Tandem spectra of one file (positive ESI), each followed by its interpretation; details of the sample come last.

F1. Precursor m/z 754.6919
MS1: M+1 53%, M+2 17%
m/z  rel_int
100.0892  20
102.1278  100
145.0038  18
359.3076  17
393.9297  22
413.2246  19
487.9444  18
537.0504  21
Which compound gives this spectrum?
Ion formula probably C46H92NO6+. Confidence 0.87. Retention time: 18.0 min. Energy setting: 23.

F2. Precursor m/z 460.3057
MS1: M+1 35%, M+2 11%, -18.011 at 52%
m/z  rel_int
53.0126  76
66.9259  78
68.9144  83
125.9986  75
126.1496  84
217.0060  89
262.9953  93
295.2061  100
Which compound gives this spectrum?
Ion formula probably C27H42NO5+. Some main peaks are unassigned, so the spectrum may be mixed. Retention time: 18.0 min. Energy setting: 23.

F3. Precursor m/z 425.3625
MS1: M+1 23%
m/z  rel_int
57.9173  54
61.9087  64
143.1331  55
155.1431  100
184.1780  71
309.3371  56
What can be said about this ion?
Ion formula probably C26H49O4+. May be an in-source fragment. Some main peaks are unassigned, so the spectrum may be mixed. Retention time: 17.9 min. Energy setting: 23.

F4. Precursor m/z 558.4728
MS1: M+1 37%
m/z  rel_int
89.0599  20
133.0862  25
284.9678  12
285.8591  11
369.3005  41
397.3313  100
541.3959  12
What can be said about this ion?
Ion formula probably C32H64NO6+. Retention time: 18.0 min. Energy setting: 23.
Peak assignments: 397.3313 C24H45O4+; 369.3005 C22H41O4+

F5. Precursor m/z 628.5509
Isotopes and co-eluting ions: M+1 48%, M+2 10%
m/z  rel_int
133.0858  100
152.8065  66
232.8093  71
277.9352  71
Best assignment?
Ion formula probably C37H74NO6+. Some main peaks are unassigned, so the spectrum may be mixed. Retention time: 18.0 min. Energy setting: 23.

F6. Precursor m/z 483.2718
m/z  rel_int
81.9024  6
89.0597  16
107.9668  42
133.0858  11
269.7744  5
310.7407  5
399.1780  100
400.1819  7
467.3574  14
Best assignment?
No confident formula. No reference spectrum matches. Retention time: 18.0 min. Energy setting: 23.

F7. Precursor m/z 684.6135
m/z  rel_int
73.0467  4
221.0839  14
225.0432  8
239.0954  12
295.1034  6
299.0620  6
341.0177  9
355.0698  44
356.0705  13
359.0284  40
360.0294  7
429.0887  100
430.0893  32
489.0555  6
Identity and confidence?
Reads as siloxane background ion. Confidence 0.95. The spectrum may be mixed. Retention time: 18.0 min. Energy setting: 23.

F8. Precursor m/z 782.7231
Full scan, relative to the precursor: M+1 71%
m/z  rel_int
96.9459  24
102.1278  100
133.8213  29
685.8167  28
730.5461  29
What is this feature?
Composition C48H96NO6+; not identified further. Retention time: 18.0 min. Energy setting: 23.

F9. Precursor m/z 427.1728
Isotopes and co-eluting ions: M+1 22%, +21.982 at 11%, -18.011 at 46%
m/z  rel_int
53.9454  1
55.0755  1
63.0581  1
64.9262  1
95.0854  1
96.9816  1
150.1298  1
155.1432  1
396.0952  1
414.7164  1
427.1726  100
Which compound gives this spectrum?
Ion formula probably C22H28NaO7+. This ion alone may not settle the call. Retention time: 18.0 min. Energy setting: 23.

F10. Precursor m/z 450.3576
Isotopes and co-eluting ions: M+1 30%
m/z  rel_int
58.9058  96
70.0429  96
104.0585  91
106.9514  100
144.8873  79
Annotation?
Ion formula probably C27H48NO4+. Some main peaks are unassigned, so the spectrum may be mixed. Retention time: 18.0 min. Energy setting: 23.

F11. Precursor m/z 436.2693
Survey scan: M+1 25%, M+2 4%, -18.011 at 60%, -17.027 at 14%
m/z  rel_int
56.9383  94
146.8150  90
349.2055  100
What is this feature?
Ion formula probably C24H38NO6+. A better scan would help confirm this. Retention time: 18.0 min. Energy setting: 23.

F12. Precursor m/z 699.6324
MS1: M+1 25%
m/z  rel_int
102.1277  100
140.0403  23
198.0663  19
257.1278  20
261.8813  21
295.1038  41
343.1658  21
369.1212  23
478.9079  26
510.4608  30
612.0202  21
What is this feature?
Composition C42H84NO6+; not identified further. What was isolated is the M+1 isotope of that ion. Retention time: 17.9 min. Energy setting: 23.

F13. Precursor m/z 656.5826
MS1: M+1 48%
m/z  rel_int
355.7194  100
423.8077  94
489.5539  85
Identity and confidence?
Ion formula probably C39H78NO6+. A better scan would help confirm this. Some main peaks are unassigned, so the spectrum may be mixed. Retention time: 18.0 min. Energy setting: 23.

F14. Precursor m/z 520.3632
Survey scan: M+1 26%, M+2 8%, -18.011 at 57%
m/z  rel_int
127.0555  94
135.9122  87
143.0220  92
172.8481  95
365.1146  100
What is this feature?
Ion formula probably C30H50NO6+. A better scan would help confirm this. Retention time: 18.0 min. Energy setting: 23.

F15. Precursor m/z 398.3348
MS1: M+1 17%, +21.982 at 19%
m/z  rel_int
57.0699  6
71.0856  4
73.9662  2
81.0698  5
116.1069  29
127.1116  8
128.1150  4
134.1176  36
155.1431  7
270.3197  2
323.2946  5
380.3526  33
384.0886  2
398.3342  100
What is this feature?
Composition C24H45O4+; not identified further. What was isolated is the M+1 isotope of that ion. Retention time: 18.0 min. Energy setting: 23.

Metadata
Species: Homo sapiens
MS platform: Thermo Orbitrap Exploris 240
Sample metadata: strain: HFF-hTERT fibroblasts; time: 24 hours post infection; treatment: HCMV infection (TB40/E-GFP); material: cultured fibroblast cells; sample source: Primary human fibroblast cells (HFF); chromatography: Reversed phase; Phenomenex Kinetex C18 (100 x 2.1mm,2.6um)
Study: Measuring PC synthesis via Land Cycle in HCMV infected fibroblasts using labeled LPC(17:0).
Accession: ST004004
